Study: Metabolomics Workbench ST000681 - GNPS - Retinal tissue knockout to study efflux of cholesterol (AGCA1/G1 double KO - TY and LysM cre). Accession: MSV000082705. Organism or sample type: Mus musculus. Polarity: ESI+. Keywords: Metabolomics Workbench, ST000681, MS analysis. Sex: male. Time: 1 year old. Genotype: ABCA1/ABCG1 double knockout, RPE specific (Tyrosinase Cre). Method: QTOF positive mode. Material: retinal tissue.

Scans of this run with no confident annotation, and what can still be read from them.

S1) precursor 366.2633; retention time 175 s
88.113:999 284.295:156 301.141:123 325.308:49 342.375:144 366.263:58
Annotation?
Formula candidates: C21H36NO4+, score 0.31. By mass alone: 88.113 C5H14N+.

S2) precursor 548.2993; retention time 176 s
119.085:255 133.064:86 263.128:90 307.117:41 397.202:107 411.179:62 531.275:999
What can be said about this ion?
C33H42NO6+; most likely C33H38O6 as [M+NH4]+. No structure assigned. Estimated probability 0.90.
Annotated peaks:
119.085 = C9H11+
133.064 = C9H9O+
263.128 = C15H19O4+
307.117 = C16H19O6+
397.202 = C24H29O5+
411.179 = C24H27O6+
531.275 = C33H39O6+ loss of NH3

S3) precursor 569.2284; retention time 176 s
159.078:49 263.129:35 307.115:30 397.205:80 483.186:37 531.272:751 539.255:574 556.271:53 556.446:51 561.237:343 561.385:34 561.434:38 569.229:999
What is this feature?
Ion formula probably C33H38KO6+. Another ion of the same compound would help confirm this. Some main peaks are unassigned, so the spectrum may be mixed.

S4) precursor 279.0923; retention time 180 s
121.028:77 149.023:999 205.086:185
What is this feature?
Formula candidates: C12H15N4O2S+, score 0.15; C10H20N2O3PS+, score 0.13.

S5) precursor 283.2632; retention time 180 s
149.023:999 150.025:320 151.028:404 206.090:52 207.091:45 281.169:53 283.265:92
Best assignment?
Composition C18H35O2+; not identified further. A better scan would help confirm this. Some main peaks are unassigned, so the spectrum may be mixed.

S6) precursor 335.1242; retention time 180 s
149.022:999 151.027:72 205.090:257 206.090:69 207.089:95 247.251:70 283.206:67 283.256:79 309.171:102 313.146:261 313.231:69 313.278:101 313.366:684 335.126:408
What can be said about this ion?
Composition C19H20NaO4+; not identified further. Another ion of the same compound would help confirm this.

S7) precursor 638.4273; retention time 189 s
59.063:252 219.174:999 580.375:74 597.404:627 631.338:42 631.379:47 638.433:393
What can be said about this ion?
Formula candidates: C35H60NO9+, score 0.23.

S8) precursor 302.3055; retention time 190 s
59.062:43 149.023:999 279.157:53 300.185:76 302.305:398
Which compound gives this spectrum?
Ion formula probably C18H40NO2+.

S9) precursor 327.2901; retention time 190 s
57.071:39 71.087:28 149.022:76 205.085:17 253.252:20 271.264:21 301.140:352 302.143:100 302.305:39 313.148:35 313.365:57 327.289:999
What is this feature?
By mass alone: 71.087 C5H11+, 57.071 C4H9+.

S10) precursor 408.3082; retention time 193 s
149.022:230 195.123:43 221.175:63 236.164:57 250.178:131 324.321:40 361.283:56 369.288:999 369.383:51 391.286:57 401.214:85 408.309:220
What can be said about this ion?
Formula candidates: C24H42NO4+, score 0.18.

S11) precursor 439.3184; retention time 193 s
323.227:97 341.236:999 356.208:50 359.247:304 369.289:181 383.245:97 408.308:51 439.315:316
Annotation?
Formula candidates: C24H43N2O5+, score 0.13.

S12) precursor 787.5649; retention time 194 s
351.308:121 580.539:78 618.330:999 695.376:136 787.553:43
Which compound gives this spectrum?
Ion formula probably C47H80O7P+. Some main peaks are unassigned, so the spectrum may be mixed.

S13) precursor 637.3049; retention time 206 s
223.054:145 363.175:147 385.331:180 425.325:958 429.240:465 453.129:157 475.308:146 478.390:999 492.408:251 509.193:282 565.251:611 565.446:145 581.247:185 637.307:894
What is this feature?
Ion formula probably C33H51O8P2+. Another ion of the same compound would help confirm this.

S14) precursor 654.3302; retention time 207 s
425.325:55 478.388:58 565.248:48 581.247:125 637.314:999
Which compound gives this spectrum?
C33H54NO8P2+; most likely C33H50O8P2 as [M+NH4]+. No structure assigned. Some main peaks are unassigned, so the spectrum may be mixed.

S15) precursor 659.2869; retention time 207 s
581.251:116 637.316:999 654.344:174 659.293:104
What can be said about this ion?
Ion formula probably C33H50NaO8P2+. Some main peaks are unassigned, so the spectrum may be mixed.
